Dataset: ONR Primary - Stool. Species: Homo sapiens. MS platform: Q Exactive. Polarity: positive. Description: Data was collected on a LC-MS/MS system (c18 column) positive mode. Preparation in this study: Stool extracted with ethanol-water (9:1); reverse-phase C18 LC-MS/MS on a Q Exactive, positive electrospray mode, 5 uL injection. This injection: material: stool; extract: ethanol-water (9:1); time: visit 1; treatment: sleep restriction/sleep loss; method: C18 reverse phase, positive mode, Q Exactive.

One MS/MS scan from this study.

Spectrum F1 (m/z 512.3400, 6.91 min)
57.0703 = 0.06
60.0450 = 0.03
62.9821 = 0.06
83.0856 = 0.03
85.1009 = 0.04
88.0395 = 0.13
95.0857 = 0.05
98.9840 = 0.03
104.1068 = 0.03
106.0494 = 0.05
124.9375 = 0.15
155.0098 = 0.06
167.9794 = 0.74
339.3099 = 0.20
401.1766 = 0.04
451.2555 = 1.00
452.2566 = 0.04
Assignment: Small ions: 106.0494 C3H8NO3+, 88.0395 C3H6NO2+, 57.0703 C4H9+.
